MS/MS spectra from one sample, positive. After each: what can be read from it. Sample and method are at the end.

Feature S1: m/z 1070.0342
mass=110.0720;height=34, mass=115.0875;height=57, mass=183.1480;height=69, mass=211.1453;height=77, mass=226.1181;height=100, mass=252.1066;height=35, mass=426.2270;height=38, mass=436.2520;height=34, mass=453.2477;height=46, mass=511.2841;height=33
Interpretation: Small ions: 115.0875 C5H11N2O+. No formula scored well. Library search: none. Elutes at 308 s.

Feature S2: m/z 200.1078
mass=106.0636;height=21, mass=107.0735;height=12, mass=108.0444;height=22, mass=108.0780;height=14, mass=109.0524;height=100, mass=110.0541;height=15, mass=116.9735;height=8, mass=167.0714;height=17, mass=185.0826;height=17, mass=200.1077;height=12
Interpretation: Likely formula C13H13NO ([M+H]+, ion C13H14NO+). Class: Benzene and substituted derivatives. This scan alone may not settle the call. Elutes at 322 s.
Peak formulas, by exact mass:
200.1077 C13H14NO+ (precursor)
108.0444 C6H6NO+ (loss of C7H8)

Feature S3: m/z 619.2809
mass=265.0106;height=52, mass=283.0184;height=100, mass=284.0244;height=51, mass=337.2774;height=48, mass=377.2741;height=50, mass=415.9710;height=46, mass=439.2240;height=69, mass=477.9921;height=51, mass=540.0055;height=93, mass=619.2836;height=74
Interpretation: Tentatively the lipid LPI 18:2 (C27H49O12P, [M+Na]+). Elutes at 374 s.

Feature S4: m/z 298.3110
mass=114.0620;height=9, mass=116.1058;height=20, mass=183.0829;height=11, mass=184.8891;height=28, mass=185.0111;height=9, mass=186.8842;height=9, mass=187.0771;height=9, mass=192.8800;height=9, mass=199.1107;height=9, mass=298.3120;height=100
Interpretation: Ion formula probably C19H40NO+. Elutes at 543 s.

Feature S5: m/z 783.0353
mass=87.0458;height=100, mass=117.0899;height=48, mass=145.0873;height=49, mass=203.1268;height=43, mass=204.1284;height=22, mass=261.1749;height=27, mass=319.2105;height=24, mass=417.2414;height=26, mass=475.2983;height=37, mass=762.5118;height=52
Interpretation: Small ions: 87.0458 C4H7O2+. No formula scored well. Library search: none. Elutes at 597 s.

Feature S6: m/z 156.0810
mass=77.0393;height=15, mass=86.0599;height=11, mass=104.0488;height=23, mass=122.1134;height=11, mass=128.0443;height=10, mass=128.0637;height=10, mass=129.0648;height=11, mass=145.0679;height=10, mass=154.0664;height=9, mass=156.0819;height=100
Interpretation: Likely formula C11H9N ([M+H]+, ion C11H10N+). Elutes at 607 s.

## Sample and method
Organism: Homo sapiens
Acquired on: maXis
Material: breast milk
Method: RPLC positive mode, maXis impact HD
Project: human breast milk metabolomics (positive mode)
Keywords: breast milk, prenatal, drugs
MassIVE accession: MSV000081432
